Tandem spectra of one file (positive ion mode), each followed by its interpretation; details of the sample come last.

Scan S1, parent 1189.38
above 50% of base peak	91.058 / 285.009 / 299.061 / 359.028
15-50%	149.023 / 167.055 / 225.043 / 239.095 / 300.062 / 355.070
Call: Likely siloxane background ion. (p = 0.95). RT = 61.7 min

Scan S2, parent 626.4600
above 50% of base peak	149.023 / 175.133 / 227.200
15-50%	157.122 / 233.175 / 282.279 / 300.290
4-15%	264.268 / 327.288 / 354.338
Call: Not annotated. RT = 61.7 min

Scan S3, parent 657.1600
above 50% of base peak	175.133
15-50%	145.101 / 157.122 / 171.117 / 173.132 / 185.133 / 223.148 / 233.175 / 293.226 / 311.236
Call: No annotation. RT = 61.7 min

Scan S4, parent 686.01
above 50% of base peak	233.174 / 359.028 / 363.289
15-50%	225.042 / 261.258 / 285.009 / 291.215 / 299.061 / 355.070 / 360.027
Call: Likely siloxane background ion. (p = 0.95). RT = 61.7 min

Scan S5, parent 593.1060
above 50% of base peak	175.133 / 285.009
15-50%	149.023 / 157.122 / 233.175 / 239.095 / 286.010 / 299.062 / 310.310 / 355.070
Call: Likely siloxane background ion. (p = 0.95). RT = 61.7 min

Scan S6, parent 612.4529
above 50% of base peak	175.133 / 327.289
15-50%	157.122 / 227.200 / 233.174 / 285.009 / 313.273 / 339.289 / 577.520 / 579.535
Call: Not annotated. RT = 61.8 min

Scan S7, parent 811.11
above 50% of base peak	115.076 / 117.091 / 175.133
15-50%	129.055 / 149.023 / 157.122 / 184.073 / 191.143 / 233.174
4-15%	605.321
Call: Low-mass fragments fit 129.055 C6H9O3+, 117.091 C6H13O2+, 115.076 C6H11O2+. RT = 61.8 min

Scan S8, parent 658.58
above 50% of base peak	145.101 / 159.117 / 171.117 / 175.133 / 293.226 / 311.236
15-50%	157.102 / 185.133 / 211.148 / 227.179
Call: Low-mass fragments fit 157.102 C12H13+. RT = 61.8 min

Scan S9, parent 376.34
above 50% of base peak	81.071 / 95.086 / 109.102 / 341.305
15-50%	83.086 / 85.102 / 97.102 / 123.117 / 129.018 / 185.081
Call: Low-mass fragments fit 123.117 C9H15+, 109.102 C8H13+, 97.102 C7H13+, 95.086 C7H11+, 85.102 C6H13+, 83.086 C6H11+, 81.071 C6H9+. RT = 61.8 min

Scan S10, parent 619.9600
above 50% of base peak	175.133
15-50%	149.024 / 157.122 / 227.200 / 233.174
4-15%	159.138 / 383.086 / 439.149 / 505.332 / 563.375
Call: Unknown. RT = 61.8 min

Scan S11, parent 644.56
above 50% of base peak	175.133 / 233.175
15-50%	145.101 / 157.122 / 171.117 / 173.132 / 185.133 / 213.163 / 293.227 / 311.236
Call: Low-mass fragments fit 145.101 C11H13+. RT = 61.8 min

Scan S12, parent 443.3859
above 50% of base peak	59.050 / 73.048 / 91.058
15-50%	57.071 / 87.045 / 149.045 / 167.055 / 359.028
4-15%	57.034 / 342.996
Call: Low-mass fragments fit 87.045 C4H7O2+, 59.050 C3H7O+. RT = 61.8 min

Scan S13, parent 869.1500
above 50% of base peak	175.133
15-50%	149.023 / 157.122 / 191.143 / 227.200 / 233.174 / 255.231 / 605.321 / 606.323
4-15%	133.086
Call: Not annotated. RT = 61.8 min

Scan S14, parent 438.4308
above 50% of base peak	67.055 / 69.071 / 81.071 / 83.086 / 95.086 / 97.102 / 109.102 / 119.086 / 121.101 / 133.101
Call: Low-mass fragments fit 121.101 C9H13+, 119.086 C9H11+, 109.102 C8H13+, 97.102 C7H13+, 95.086 C7H11+, 83.086 C6H11+, 81.071 C6H9+, 69.071 C5H9+, 67.055 C5H7+. RT = 61.8 min

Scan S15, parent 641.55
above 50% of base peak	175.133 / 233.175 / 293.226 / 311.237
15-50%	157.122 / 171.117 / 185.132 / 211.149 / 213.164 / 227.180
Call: Unknown. RT = 61.8 min

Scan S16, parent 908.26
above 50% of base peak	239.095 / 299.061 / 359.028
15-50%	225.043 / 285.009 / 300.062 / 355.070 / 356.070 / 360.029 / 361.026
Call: Likely siloxane background ion. (p = 0.95). RT = 61.9 min

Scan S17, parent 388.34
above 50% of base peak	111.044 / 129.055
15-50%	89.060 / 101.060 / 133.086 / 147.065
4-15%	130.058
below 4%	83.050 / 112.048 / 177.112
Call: Low-mass fragments fit 129.055 C6H9O3+, 111.044 C6H7O2+, 101.060 C5H9O2+, 89.060 C4H9O2+. RT = 61.9 min

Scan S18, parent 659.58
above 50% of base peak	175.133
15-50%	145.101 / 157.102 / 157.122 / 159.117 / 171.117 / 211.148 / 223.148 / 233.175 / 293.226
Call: Low-mass fragments fit 157.102 C12H13+. RT = 61.9 min

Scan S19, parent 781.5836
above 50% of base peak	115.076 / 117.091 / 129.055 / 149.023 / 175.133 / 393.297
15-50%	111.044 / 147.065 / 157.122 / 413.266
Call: Low-mass fragments fit 129.055 C6H9O3+, 117.091 C6H13O2+, 115.076 C6H11O2+, 111.044 C6H7O2+. RT = 61.9 min

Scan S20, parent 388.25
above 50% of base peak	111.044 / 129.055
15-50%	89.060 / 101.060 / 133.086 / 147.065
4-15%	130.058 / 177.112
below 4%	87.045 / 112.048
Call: Low-mass fragments fit 129.055 C6H9O3+, 111.044 C6H7O2+, 101.060 C5H9O2+, 89.060 C4H9O2+. RT = 61.9 min

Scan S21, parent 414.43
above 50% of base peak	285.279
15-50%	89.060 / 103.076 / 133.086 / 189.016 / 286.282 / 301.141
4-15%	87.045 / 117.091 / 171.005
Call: Low-mass fragments fit 117.091 C6H13O2+, 103.076 C5H11O2+, 89.060 C4H9O2+, 87.045 C4H7O2+. RT = 62.0 min

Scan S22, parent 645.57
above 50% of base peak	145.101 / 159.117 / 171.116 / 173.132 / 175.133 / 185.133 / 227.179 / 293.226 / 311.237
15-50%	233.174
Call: No confident match or formula. RT = 62.0 min

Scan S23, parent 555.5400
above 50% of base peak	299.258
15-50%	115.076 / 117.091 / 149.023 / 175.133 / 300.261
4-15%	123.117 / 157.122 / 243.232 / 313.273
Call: Low-mass fragments fit 123.117 C9H15+, 117.091 C6H13O2+, 115.076 C6H11O2+. RT = 62.0 min

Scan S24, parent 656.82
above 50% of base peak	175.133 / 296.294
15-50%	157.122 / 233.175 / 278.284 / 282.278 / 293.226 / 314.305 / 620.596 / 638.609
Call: Not annotated. RT = 62.0 min

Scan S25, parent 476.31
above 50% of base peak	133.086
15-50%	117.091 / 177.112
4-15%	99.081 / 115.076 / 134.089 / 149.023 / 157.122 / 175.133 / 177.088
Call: Low-mass fragments fit 117.091 C6H13O2+, 115.076 C6H11O2+, 99.081 C6H11O+. RT = 62.0 min

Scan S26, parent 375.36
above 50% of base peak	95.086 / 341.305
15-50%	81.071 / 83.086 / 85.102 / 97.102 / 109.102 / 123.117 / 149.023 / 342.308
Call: Low-mass fragments fit 123.117 C9H15+, 109.102 C8H13+, 97.102 C7H13+, 95.086 C7H11+, 85.102 C6H13+, 83.086 C6H11+, 81.071 C6H9+. RT = 62.0 min

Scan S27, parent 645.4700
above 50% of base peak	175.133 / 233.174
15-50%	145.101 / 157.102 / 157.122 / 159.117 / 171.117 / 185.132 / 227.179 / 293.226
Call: Low-mass fragments fit 157.102 C12H13+. RT = 62.0 min

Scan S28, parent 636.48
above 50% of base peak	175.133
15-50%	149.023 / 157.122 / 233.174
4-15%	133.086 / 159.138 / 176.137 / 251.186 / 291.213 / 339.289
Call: Unknown. RT = 62.0 min

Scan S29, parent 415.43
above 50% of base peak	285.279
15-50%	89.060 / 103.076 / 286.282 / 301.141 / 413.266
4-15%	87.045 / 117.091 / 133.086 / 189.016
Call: Low-mass fragments fit 117.091 C6H13O2+, 103.076 C5H11O2+, 89.060 C4H9O2+, 87.045 C4H7O2+. RT = 62.1 min

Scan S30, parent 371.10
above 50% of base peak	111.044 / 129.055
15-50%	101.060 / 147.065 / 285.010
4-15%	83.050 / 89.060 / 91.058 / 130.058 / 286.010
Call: Low-mass fragments fit 129.055 C6H9O3+, 111.044 C6H7O2+, 101.060 C5H9O2+, 89.060 C4H9O2+. RT = 62.1 min

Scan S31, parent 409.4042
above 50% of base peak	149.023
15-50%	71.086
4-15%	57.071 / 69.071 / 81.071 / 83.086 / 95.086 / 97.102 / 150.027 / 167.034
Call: Low-mass fragments fit 97.102 C7H13+, 83.086 C6H11+, 71.086 C5H11+, 69.071 C5H9+. RT = 62.1 min

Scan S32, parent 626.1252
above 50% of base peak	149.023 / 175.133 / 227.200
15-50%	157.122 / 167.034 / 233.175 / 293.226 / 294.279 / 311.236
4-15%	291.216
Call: No annotation. RT = 62.1 min

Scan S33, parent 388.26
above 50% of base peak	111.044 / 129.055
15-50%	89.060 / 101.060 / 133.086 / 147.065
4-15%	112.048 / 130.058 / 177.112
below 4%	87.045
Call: Low-mass fragments fit 129.055 C6H9O3+, 111.044 C6H7O2+, 101.060 C5H9O2+, 89.060 C4H9O2+. RT = 62.1 min

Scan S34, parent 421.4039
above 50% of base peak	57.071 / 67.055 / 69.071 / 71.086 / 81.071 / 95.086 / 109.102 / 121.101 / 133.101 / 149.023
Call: Low-mass fragments fit 121.101 C9H13+, 109.102 C8H13+, 95.086 C7H11+, 81.071 C6H9+, 71.086 C5H11+, 69.071 C5H9+, 67.055 C5H7+. RT = 62.2 min

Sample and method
Species: Theonella swinhoei
MS platform: Q Exactive
Material: whole sponge
Strain: yellow chemotype
Study: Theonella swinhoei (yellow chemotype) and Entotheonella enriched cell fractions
